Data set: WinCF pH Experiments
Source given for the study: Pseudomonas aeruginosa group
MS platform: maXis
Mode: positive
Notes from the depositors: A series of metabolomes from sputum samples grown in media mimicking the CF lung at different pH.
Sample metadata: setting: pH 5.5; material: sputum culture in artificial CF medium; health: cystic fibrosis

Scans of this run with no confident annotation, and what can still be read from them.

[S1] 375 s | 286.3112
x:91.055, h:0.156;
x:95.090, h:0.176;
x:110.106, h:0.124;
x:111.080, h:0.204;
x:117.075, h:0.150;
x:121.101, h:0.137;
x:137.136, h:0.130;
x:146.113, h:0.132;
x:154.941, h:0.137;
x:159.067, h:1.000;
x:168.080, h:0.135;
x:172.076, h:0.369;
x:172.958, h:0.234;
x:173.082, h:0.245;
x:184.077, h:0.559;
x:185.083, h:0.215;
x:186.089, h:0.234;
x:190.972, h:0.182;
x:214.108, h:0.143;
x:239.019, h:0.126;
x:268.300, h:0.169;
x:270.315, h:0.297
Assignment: Losses from the precursor: H2O to 268.300.

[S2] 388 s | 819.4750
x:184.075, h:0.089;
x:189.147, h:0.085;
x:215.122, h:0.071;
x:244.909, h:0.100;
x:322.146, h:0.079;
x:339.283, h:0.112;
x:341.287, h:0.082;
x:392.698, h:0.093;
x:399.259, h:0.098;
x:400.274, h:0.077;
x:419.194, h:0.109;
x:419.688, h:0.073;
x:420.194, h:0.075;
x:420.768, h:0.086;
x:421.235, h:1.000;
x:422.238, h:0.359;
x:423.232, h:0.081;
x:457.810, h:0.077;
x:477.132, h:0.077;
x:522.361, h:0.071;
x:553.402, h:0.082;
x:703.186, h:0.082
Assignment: [2M+Na]+ of C18H39O7P; best candidate, uncertain: Tri(butoxyethyl)phosphate, CCCCOCCOP(=O)(OCCOCCCC)OCCOCCCC. Another ion of the same compound would help confirm this.

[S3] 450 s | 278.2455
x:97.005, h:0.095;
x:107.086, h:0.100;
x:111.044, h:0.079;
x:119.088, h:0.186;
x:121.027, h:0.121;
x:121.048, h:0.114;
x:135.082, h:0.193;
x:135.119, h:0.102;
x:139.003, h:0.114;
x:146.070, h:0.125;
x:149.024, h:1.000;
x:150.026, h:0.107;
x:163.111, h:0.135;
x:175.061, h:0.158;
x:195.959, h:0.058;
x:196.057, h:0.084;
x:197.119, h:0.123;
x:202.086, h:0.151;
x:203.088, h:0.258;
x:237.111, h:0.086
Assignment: Unassigned.

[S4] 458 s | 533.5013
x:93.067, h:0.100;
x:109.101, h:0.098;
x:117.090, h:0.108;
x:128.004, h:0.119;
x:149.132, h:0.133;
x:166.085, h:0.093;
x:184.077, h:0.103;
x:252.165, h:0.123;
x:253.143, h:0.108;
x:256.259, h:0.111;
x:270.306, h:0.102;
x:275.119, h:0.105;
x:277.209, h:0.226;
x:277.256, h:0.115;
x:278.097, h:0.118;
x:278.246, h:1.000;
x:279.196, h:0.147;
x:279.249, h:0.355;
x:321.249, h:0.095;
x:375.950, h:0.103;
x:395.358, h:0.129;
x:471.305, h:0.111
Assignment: Small ions: 149.132 C11H17+, 109.101 C8H13+.

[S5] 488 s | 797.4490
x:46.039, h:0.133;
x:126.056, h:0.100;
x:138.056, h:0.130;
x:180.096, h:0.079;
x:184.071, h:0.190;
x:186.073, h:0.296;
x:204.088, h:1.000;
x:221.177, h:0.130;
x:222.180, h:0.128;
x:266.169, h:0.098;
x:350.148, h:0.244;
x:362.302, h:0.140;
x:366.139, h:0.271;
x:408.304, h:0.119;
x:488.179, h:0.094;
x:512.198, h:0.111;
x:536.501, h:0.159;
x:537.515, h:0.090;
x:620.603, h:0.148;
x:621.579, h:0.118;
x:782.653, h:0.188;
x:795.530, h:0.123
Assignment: Small ions: 126.056 C6H8NO2+.

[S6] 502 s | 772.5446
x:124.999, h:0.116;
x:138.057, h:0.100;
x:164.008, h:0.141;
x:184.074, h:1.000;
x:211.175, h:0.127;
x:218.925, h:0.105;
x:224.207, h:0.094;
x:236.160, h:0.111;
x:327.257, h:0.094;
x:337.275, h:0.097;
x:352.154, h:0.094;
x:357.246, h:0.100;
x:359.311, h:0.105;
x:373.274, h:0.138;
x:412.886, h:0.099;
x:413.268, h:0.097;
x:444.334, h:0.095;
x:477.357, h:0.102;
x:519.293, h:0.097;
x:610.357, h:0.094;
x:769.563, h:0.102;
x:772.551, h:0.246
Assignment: Tentatively the lipid PC 34:3;O (C42H78NO9P, [M+H]+). A better scan would help confirm this.
Peak formulas, by exact mass: 124.999: C2H6O4P+; 184.074: C5H15NO4P+; 337.275: C21H37O3+; 352.154: C21H22NO4+; 357.246: C26H31N+•; 373.274: C24H37O3+; 444.334: C24H46NO6+; 477.357: C29H49O5+; 772.551: C42H79NO9P+ precursor

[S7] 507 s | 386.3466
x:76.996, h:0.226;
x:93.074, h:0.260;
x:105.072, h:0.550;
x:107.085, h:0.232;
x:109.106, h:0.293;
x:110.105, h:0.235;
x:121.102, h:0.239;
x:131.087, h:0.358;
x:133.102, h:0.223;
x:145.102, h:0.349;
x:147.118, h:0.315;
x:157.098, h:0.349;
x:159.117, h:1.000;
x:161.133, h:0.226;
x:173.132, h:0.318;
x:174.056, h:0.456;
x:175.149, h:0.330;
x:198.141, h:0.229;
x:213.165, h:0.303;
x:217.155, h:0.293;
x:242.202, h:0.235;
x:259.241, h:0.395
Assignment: Small ions: 161.133 C12H17+, 159.117 C12H15+, 145.102 C11H13+, 107.085 C8H11+.

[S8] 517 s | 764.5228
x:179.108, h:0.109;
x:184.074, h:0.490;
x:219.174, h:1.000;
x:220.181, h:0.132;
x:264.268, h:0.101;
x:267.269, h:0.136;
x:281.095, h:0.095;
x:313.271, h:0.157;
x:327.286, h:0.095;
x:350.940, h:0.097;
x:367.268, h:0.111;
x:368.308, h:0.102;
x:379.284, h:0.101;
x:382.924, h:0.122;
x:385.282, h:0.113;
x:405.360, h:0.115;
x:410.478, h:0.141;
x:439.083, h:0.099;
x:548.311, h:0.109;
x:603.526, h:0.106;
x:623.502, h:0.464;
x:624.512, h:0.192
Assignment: Best ion formula, uncertain: C43H75NO8P+.
Peak formulas, by exact mass: 219.174: C15H23O+; 264.268: C18H34N+; 267.269: C18H35O+; 281.095: C21H13O+; 379.284: C23H39O4+; 405.360: C26H47NO2+•; 548.311: C30H47NO6P+; 623.502: C41H67O4+; 624.512: C37H71NO4P+
